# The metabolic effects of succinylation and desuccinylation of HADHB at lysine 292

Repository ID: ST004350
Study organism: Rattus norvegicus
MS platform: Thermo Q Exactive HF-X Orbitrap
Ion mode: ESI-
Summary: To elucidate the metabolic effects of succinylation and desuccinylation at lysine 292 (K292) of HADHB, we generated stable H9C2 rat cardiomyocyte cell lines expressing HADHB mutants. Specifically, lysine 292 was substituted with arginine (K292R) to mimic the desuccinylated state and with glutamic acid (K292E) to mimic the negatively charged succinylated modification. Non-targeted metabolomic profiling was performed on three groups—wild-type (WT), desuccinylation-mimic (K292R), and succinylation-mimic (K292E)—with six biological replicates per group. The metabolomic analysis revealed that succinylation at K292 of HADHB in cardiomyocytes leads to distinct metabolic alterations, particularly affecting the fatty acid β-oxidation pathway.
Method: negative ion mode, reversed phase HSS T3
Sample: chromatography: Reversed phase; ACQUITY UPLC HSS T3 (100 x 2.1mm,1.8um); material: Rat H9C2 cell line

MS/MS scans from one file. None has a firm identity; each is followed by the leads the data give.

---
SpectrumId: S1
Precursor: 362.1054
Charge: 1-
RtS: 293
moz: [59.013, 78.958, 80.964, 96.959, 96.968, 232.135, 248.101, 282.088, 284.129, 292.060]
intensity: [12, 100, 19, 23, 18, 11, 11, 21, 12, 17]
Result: Low-mass fragments fit 59.013 C2H3O2-. No formula scored well. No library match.

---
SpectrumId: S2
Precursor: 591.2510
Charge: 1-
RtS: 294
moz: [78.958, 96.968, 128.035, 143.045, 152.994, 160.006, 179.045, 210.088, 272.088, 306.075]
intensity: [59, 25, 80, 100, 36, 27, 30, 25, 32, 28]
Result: Low-mass fragments fit 143.045 C5H7N2O3-, 128.035 C5H6NO3-. No formula scored well. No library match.

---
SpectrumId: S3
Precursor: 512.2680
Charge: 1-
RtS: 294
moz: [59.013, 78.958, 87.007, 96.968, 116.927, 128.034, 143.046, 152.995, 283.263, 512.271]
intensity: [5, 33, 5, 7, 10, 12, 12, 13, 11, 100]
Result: Low-mass fragments fit 128.034 C5H6NO3-, 87.007 C3H3O3-, 59.013 C2H3O2-. No formula scored well. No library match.

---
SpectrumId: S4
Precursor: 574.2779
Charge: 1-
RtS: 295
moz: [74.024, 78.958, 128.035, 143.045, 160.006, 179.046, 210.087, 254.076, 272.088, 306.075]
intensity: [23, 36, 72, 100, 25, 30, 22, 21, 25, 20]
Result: Low-mass fragments fit 143.045 C5H7N2O3-, 128.035 C5H6NO3-, 74.024 C2H4NO2-. Often a marker: 74.024 (glycinate); isomers are possible. No formula scored well. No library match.

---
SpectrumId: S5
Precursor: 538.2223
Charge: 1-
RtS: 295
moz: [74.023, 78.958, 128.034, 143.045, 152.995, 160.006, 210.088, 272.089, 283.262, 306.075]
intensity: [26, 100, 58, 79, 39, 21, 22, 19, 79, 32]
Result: The ion is C25H36N3O8S-. This ion alone may not settle the call. (p = 0.93).
Peak formulas, by exact mass: 272.089 = C12H16O7-•; 210.088 = C9H12N3O3-; 160.006 = C5H6NO3S-; 143.045 = C5H7N2O3-; 128.034 = C5H6NO3-; 74.023 = C2H4NO2-

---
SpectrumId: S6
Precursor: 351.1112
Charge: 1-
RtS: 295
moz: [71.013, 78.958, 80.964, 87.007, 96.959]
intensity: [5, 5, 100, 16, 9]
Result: Best ion formula, uncertain: C13H20NO10-. What was isolated is the M+1 isotope of that ion.

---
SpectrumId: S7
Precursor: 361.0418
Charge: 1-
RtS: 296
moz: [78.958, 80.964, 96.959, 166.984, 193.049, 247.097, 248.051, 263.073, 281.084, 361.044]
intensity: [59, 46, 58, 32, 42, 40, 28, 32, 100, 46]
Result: Neutral losses: SO3 to 281.084. No formula scored well. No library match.

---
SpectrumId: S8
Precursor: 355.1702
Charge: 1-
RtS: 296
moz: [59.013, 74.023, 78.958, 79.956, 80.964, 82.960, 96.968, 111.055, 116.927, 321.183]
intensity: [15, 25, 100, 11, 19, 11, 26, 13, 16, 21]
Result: Low-mass fragments fit 111.055 C5H7N2O-, 74.023 C2H4NO2-. Often a marker: 74.023 (glycinate); isomers are possible. No formula scored well. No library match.

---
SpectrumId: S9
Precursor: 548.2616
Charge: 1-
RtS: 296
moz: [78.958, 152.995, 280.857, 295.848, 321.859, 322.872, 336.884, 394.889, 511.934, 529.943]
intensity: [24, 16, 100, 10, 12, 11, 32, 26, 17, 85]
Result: No formula scored well. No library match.

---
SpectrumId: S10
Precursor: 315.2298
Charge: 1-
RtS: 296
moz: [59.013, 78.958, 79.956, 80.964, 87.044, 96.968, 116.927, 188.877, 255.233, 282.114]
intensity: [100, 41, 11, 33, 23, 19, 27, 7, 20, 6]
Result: Low-mass fragments fit 87.044 C4H7O2-, 59.013 C2H3O2-. No formula scored well. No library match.

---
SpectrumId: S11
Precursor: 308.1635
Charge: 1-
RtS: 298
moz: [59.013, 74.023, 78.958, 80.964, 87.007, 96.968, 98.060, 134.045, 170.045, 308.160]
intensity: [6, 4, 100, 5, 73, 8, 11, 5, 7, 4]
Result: Low-mass fragments fit 87.007 C3H3O3-, 59.013 C2H3O2-. No formula scored well. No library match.

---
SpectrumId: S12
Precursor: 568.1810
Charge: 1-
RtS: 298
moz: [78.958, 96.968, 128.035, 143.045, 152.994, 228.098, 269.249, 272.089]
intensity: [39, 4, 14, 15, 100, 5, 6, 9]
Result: Low-mass fragments fit 143.045 C5H7N2O3-, 128.035 C5H6NO3-. No formula scored well. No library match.

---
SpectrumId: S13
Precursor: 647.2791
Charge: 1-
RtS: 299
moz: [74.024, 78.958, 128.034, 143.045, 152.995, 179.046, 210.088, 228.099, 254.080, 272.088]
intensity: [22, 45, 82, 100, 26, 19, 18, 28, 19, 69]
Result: Low-mass fragments fit 143.045 C5H7N2O3-, 128.034 C5H6NO3-, 74.024 C2H4NO2-. Often a marker: 74.024 (glycinate); isomers are possible. No formula scored well. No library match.

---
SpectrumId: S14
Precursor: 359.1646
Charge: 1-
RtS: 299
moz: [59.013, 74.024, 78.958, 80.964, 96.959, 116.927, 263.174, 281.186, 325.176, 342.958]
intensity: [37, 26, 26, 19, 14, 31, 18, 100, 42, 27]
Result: Neutral losses: H2S to 325.176. Low-mass fragments fit 74.024 C2H4NO2-, 59.013 C2H3O2-. Often a marker: 74.024 (glycinate); isomers are possible. No formula scored well. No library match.

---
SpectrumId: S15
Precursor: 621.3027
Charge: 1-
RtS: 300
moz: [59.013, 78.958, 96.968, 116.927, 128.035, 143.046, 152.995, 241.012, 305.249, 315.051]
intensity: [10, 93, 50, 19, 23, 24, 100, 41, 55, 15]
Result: Probably LPI 18:0, C27H53O12P, as [M+Na-2H]-. This ion alone may not settle the call. (p = 0.73).
Peak formulas, by exact mass: 96.968 = H2O4P-; 78.958 = O3P-; 59.013 = C2H3O2-

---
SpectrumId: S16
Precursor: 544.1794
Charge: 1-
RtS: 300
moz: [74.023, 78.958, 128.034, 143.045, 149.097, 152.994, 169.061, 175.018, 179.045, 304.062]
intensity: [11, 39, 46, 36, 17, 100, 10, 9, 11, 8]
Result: Low-mass fragments fit 149.097 C10H13O-, 143.045 C5H7N2O3-, 128.034 C5H6NO3-. No formula scored well. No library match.

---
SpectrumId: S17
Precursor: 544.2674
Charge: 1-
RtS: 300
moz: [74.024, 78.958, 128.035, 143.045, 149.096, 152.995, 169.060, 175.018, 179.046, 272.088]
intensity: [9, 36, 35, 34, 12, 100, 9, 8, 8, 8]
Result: Probably LPS 18:1, C24H46NO9P, as [M+Na-2H]-. This ion alone may not settle the call. (p = 0.72).
Peak formulas, by exact mass: 149.096 = C10H13O-; 128.035 = C5H6NO3-; 78.958 = O3P-; 74.024 = C2H4NO2-

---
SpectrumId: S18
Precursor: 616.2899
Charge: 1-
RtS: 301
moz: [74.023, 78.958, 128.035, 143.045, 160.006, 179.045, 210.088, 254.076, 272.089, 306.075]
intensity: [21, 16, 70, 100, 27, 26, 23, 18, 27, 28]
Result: Best ion formula, uncertain: C28H46N3O10S-. (p = 0.56).
Peak formulas, by exact mass: 272.089 = C12H16O7-•; 254.076 = C10H12N3O5-; 210.088 = C9H12N3O3-; 179.045 = C8H7N2O3-; 160.006 = C5H6NO3S-; 143.045 = C5H7N2O3-; 128.035 = C5H6NO3-; 74.023 = C2H4NO2-

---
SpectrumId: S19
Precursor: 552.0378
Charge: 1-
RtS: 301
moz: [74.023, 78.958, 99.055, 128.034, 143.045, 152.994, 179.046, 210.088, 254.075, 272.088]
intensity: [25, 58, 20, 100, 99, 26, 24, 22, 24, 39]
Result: Low-mass fragments fit 143.045 C5H7N2O3-, 128.034 C5H6NO3-, 99.055 C4H7N2O-. No formula scored well. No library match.

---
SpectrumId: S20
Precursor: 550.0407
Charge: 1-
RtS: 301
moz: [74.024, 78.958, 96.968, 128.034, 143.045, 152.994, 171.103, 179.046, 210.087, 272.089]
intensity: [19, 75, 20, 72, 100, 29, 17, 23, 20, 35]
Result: Low-mass fragments fit 143.045 C5H7N2O3-, 128.034 C5H6NO3-, 74.024 C2H4NO2-. Often a marker: 74.024 (glycinate); isomers are possible. No formula scored well. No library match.

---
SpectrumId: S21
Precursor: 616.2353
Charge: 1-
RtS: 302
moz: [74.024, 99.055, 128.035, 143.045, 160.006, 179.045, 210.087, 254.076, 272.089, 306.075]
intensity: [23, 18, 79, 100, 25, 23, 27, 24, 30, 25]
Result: Low-mass fragments fit 143.045 C5H7N2O3-, 128.035 C5H6NO3-, 99.055 C4H7N2O-, 74.024 C2H4NO2-. Often a marker: 74.024 (glycinate); isomers are possible. No formula scored well. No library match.

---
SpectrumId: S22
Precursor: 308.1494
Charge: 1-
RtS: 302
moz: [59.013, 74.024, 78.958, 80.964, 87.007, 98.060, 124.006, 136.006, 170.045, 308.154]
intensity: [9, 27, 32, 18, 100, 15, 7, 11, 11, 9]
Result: Best ion formula, uncertain: C16H22NO5-. (p = 0.77).
Peak formulas, by exact mass: 170.045 = C7H8NO4-; 98.060 = C5H8NO-; 87.007 = C3H3O3-; 74.024 = C2H4NO2-; 59.013 = C2H3O2-

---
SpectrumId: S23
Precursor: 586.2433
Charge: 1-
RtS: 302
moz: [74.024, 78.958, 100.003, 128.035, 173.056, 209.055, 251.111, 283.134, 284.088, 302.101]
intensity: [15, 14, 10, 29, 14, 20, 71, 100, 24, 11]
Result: Low-mass fragments fit 173.056 C6H9N2O4-, 128.035 C5H6NO3-, 100.003 C3H2NO3-, 74.024 C2H4NO2-. No formula scored well. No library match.

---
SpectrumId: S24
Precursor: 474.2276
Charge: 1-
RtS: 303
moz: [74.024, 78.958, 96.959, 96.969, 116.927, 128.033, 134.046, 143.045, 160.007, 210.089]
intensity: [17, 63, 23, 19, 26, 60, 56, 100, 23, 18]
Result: Low-mass fragments fit 143.045 C5H7N2O3-, 74.024 C2H4NO2-. Often a marker: 74.024 (glycinate); isomers are possible. No formula scored well. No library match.

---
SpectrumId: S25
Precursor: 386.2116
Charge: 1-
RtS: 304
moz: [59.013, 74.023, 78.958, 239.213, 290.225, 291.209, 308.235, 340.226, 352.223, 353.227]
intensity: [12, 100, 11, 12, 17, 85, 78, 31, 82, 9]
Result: Neutral losses: H2S to 352.223. No formula scored well. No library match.

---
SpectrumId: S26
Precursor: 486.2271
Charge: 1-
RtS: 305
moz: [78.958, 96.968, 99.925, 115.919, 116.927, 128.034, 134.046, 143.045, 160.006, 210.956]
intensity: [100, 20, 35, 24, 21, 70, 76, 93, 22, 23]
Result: Low-mass fragments fit 143.045 C5H7N2O3-, 128.034 C5H6NO3-. No formula scored well. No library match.

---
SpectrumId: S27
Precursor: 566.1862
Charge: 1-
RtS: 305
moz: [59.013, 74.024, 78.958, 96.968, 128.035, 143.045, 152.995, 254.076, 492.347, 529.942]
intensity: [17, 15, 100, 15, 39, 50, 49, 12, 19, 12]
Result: Low-mass fragments fit 143.045 C5H7N2O3-, 128.035 C5H6NO3-, 74.024 C2H4NO2-, 59.013 C2H3O2-. No formula scored well. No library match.

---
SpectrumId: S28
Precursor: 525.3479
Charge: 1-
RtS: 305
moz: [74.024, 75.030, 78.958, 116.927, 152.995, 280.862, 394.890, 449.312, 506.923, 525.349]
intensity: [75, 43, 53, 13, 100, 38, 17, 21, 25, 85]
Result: Low-mass fragments fit 74.024 C2H4NO2-. Often a marker: 74.024 (glycinate); isomers are possible. No formula scored well. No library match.

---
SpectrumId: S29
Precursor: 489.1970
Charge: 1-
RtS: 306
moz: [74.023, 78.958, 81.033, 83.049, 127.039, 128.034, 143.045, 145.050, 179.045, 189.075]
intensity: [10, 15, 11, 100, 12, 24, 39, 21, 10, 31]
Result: Low-mass fragments fit 145.050 C6H9O4-, 143.045 C5H7N2O3-, 128.034 C5H6NO3-, 127.039 C6H7O3-. No formula scored well. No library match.

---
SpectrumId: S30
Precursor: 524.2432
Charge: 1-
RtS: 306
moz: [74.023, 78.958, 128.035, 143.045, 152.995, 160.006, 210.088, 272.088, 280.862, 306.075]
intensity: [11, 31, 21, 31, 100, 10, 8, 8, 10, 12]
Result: Low-mass fragments fit 143.045 C5H7N2O3-, 128.035 C5H6NO3-, 74.023 C2H4NO2-. No formula scored well. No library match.

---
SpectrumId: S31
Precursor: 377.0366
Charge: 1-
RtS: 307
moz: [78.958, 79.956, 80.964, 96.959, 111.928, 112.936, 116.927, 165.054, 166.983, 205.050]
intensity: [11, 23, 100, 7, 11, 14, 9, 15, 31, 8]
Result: Reads as inorganic or metal-containing ion. (p = 0.80)

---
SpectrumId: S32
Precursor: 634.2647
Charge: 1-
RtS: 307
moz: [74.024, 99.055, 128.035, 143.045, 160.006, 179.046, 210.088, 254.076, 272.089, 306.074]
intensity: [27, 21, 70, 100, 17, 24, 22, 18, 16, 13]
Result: Low-mass fragments fit 143.045 C5H7N2O3-, 128.035 C5H6NO3-, 99.055 C4H7N2O-, 74.024 C2H4NO2-. Often a marker: 74.024 (glycinate); isomers are possible. No formula scored well. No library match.

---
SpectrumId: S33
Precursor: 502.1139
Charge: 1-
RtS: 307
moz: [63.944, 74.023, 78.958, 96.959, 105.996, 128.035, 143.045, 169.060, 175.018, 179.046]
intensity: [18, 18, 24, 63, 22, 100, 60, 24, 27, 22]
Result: Low-mass fragments fit 169.060 C7H9N2O3-, 143.045 C5H7N2O3-, 128.035 C5H6NO3-, 74.023 C2H4NO2-. Often a marker: 74.023 (glycinate); isomers are possible. No formula scored well. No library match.

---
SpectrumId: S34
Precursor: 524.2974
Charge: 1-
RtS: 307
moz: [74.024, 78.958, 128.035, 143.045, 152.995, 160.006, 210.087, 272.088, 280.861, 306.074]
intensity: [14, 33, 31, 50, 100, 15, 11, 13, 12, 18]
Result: Probably LPS 18:0, C24H48NO9P, as [M-H]-. (p = 0.74).
Peak formulas, by exact mass: 272.088 = C8H19NO7P-; 152.995 = C3H6O5P-; 128.035 = C5H6NO3-; 78.958 = O3P-; 74.024 = C2H4NO2-
